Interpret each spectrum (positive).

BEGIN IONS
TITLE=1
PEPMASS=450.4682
102.096 3
116.104 3
123.991 3
154.022 4
219.225 4
248.028 3
256.269 2
315.211 3
368.389 100 C24H50NO+ loss of C6H10
369.390 12
370.402 4 C24H52NO+ loss of C6H8
450.468 33 C30H60NO+ (precursor)
END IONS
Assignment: Ion formula probably C30H60NO+. This scan alone may not settle the call. Confidence 0.88. Eluted at 10.6 min.

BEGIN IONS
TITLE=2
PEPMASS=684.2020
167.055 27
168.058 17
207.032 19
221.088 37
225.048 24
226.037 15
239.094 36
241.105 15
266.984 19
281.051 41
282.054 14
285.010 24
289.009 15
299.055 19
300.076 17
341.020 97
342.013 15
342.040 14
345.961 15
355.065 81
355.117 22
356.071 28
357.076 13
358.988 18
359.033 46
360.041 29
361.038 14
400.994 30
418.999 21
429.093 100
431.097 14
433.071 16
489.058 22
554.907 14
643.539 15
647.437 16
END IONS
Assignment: Reads as siloxane background ion. This scan alone may not settle the call. Confidence 0.93. Eluted at 10.8 min.

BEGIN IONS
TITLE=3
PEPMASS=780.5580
159.122 10
184.074 100 C5H15NO4P+
185.079 10
195.051 10
264.105 7
361.215 7
400.282 3
429.089 6
439.151 7
446.955 6
449.286 6
504.243 5
542.986 6
549.007 6
609.248 11
620.470 8
633.305 10
641.580 6
643.375 9
644.970 6
653.291 5
712.531 9 C40H75NO7P+ loss of C4H4O
715.583 5
749.993 11
752.542 5
759.066 8
776.490 10
777.599 5
777.647 6
778.509 18
END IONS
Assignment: Likely formula C44H78NO8P ([M+H]+, ion C44H79NO8P+). Class: Glycerophospholipids. This scan alone may not settle the call. Confidence 0.90. Eluted at 10.8 min.

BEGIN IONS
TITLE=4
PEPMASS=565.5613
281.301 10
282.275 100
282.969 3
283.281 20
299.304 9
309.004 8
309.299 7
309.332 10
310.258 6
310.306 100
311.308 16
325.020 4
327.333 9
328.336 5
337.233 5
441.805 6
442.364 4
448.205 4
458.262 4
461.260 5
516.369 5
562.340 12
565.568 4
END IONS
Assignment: Ion formula C36H73N2O2+; adduct and structure open. This scan alone may not settle the call. Much of the strong signal is not assigned to this ion. Eluted at 11.5 min.

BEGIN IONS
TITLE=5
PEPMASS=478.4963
102.091 16 C5H12NO+
239.071 8
256.991 10
312.799 5
326.952 10
351.146 5
396.386 25
396.419 100 C26H54NO+ loss of C6H10
396.681 4
397.415 35
399.983 5
478.494 21 C32H64NO+ (precursor)
END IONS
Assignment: Ion formula probably C32H64NO+. This scan alone may not settle the call. Confidence 0.69. Eluted at 11.6 min.

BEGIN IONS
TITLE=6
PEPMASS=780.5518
184.076 100 C12H10NO+
197.138 13
200.176 7
255.058 12
286.162 11
413.026 14
416.241 5
439.220 12
698.002 8
714.457 5
731.607 13
780.561 18 C44H79NO8P+ (precursor)
END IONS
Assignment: Likely formula C44H78NO8P ([M+H]+, ion C44H79NO8P+). Class: Glycerophospholipids. Confidence 0.82. Eluted at 11.8 min.

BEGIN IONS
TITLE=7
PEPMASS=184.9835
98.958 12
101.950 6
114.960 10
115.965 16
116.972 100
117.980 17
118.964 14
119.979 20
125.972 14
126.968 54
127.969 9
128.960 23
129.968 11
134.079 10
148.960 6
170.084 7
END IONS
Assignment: Reads as inorganic or metal-containing ion. Confidence 0.80. Eluted at 11.9 min.

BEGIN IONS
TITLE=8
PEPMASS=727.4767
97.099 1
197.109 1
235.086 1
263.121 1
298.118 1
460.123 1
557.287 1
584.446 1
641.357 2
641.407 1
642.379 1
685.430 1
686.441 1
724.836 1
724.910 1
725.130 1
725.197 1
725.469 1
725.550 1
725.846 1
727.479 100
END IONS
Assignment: Ion formula probably C45H69NaO4P+. This ion alone may not settle the call. Eluted at 12.0 min.

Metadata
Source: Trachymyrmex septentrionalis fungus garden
Acquired on: maXis
Study design: Fungus garden extracts from Trachymyrmex septentrionalis ant colonies were profiled by LC-MS/MS to test an ion identity networking workflow. The design is observational across colonies, with methanol blanks and a standard mix.
Material: fungus garden
Latitude and longitude as deposited: 33.08 N, 81.77 W
Method: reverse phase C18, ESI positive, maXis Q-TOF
Extract: dichloromethane-methanol 2:1
Title: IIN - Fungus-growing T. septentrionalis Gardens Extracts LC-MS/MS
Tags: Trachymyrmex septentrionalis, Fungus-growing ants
